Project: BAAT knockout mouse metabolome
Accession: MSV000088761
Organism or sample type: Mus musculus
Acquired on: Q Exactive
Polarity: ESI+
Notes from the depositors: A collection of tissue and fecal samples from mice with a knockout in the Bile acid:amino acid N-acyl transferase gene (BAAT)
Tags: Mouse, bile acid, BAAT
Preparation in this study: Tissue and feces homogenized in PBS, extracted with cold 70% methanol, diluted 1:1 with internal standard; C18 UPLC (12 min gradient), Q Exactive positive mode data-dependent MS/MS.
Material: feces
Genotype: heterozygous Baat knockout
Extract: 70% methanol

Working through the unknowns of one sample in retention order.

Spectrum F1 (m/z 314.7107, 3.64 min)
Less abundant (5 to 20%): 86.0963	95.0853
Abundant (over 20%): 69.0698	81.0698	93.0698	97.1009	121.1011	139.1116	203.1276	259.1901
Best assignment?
Small ions: 97.1009 C7H13+, 95.0853 C7H11+, 93.0698 C7H9+, 86.0963 C5H12N+, 81.0698 C6H9+, 69.0698 C5H9+. Often a marker: 86.0963 (leucine or isoleucine immonium); isomers are possible.

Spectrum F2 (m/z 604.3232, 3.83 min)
Less abundant (5 to 20%): 72.0807 [C4H10N+]
Abundant (over 20%): 70.0651 [C4H8N+]	84.0807 [C5H10N+]	107.0490 [C7H7O+]	150.0912 [C9H12NO+]	180.1019 [C10H14NO2+]	206.1172 [C12H16NO2+]	520.2791 [C30H38N3O5+]	550.2897 [C31H40N3O6+]	604.3215 [precursor]
Identity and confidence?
Tentative composition C31H46N3O9+.
Candidates for C31H45N3O9 [M+H]+, with the chance of each: O=C(CCc1ccc(O)cc1)NCCCN(CCCCNCC(=O)C(O)C(O)C(O)CO)C(=O)CCc1ccc(O)cc1 (in silico), p=0.14 | something else, p=0.86

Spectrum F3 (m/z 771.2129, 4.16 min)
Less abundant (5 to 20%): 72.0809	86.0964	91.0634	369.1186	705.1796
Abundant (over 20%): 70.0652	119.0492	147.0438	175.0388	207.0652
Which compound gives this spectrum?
Small ions: 86.0964 C5H12N+, 72.0809 C4H10N+, 70.0652 C4H8N+. Often a marker: 70.0652 (proline immonium); isomers are possible.

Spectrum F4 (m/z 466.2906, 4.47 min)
Low abundance (up to 5%): 69.0701 [C5H9+]	86.0959	93.0448 [C5H5N2+]	285.1584
Less abundant (5 to 20%): 83.0603 [C4H7N2+]	95.0602 [C5H7N2+]	344.1710
Abundant (over 20%): 110.0712 [C5H8N3+]	156.0769 [C6H10N3O2+]	466.2909 [precursor]
Annotation?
Tentative composition C24H40N3O6+. Likely class: Carboxylic acids and derivatives.

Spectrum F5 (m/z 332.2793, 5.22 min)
Abundant (over 20%): 58.0653	69.0698 [C5H9+]	81.0698 [C6H9+]	93.0698 [C7H9+]	121.1011 [C9H13+]	139.1116 [C9H15O+]	203.1275 [C10H19O4+]	259.1906 [C14H27O4+]	271.0551	316.0537
What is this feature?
The ion is C18H38NO4+.

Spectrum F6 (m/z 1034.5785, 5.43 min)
Less abundant (5 to 20%): 70.0652 [C4H8N+]	88.0391 [C3H6NO2+]	126.0217	344.1449 [C14H22N3O7+]	604.3021	786.4054 [C42H60NO13+]
Abundant (over 20%): 86.0963 [C5H12N+]	120.0807 [C8H10N+]	201.1230 [C9H17N2O3+]	229.1167 [C8H15N5O3+•]
Identity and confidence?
Tentative composition C49H80N9O15+.

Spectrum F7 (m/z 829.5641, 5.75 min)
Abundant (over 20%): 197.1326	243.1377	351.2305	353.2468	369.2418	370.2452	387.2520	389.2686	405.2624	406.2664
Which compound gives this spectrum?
No annotation.

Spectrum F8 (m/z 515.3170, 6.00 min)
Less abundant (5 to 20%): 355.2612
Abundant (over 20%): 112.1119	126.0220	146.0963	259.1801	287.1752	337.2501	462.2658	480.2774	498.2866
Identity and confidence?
Small ions: 146.0963 C10H12N+, 112.1119 C7H14N+.

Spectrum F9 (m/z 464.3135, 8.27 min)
Abundant (over 20%): 84.0808 [C5H10N+]	91.0576	95.0853 [C7H11+]	223.0624	225.0422	226.0441	292.2989 [C20H38N+]	300.0625	310.3102 [C20H40NO+]	446.3034 [C23H45NO5P+]
Which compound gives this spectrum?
Likely the lipid LPE O-18:2 (C23H46NO6P, [M+H]+).

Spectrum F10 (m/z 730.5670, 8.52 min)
Low abundance (up to 5%): 95.0852	252.2668	266.7895	614.2106
Less abundant (5 to 20%): 57.0701 [C4H9+]	81.0699 [C6H9+]	115.1115 [C7H15O+]	117.0909 [C6H13O2+]	173.1535 [C10H21O2+]
Abundant (over 20%): 59.0493 [C3H7O+]
Annotation?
Likely formula C37H76O12 ([M+NH4]+, ion C37H80NO12+). Likely class: Organooxygen compounds.
Candidates for C37H76O12 [M+NH4]+, with the chance of each: CCCCOCC(C)OCC(C)OCC(C)OCC(C)OCC(C)OCC(C)OCC(C)OCC(C)OCC(C)OCC(C)OCC(C)O, p=0.35 | CCCCOC(C)COC(C)COC(C)COC(C)COC(C)COC(C)COC(C)COC(C)COC(C)COC(C)COC(C)CO, p=0.20 | CCCCOCCCOCCCOCCCOCCCOCCCOCCCOCCCOCCCOCCCOCCCOCCCO, p=0.03 | something else, p=0.42

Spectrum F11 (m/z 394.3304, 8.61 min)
Less abundant (5 to 20%): 316.1018
Abundant (over 20%): 86.0963 [C5H12N+]	132.1020 [C6H14NO2+]	150.0548 [C8H8NO2+]	151.0388 [C8H7O3+]	178.0500	179.0341	196.0606	358.1140	376.1230
Annotation?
Tentatively the lipid FA 18:2 amide of leucine (C24H43NO3, [M+H]+). A better scan would help confirm this.

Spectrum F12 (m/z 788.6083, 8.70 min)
Low abundance (up to 5%): 175.1325	397.9256	499.7455	511.1449
Less abundant (5 to 20%): 57.0701 [C4H9+]	115.1117 [C7H15O+]	117.0910 [C6H13O2+]	173.1532 [C10H21O2+]
Abundant (over 20%): 59.0493 [C3H7O+]
Best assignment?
Likely formula C40H82O13 ([M+NH4]+, ion C40H86NO13+).
Candidates for C40H82O13 [M+NH4]+, with the chance of each: CCCCOCC(C)OCC(C)OCC(C)OCC(C)OCC(C)OCC(C)OCC(C)OCC(C)OCC(C)OCC(C)OCC(C)OCC(C)O, p=0.40 | CCCCOC(C)COC(C)COC(C)COC(C)COC(C)COC(C)COC(C)COC(C)COC(C)COC(C)COC(C)COC(C)CO, p=0.26 | something else, p=0.34

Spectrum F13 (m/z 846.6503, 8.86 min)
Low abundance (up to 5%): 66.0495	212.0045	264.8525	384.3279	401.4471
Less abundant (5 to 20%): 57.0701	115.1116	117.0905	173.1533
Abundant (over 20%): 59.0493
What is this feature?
Small ions: 173.1533 C10H21O2+, 117.0905 C6H13O2+, 115.1116 C7H15O+, 59.0493 C3H7O+, 57.0701 C4H9+.

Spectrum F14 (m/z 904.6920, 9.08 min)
Low abundance (up to 5%): 236.9470	522.0128
Less abundant (5 to 20%): 57.0699 [C4H9+]	115.1117 [C7H15O+]	117.0909 [C6H13O2+]	275.7519	383.1805	604.6599
Abundant (over 20%): 59.0493 [C3H7O+]	173.1534 [C10H21O2+]
Annotation?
Tentative composition C46H98NO15+.
Candidates for C46H94O15 [M+NH4]+, with the chance of each: CCCCOCC(C)OCC(C)OCC(C)OCC(C)OCC(C)OCC(C)OCC(C)OCC(C)OCC(C)OCC(C)OCC(C)OCC(C)OCC(C)OCC(C)O, p=0.30 | CCCCOC(C)COC(C)COC(C)COC(C)COC(C)COC(C)COC(C)COC(C)COC(C)COC(C)COC(C)COC(C)COC(C)COC(C)CO, p=0.16 | something else, p=0.54

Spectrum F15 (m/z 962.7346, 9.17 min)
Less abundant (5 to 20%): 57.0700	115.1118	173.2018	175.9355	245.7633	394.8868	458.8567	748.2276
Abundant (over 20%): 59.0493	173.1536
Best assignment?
Small ions: 173.1536 C10H21O2+, 115.1118 C7H15O+, 59.0493 C3H7O+, 57.0700 C4H9+.

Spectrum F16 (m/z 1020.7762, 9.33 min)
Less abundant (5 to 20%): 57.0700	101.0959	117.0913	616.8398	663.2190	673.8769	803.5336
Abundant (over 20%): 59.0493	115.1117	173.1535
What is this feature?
Small ions: 173.1535 C10H21O2+, 117.0913 C6H13O2+, 115.1117 C7H15O+, 101.0959 C6H13O+, 59.0493 C3H7O+, 57.0700 C4H9+.

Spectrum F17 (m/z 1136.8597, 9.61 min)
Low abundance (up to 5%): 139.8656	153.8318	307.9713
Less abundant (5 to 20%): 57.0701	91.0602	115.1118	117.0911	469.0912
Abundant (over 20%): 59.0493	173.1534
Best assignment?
Small ions: 173.1534 C10H21O2+, 117.0911 C6H13O2+, 115.1118 C7H15O+, 59.0493 C3H7O+, 57.0701 C4H9+.
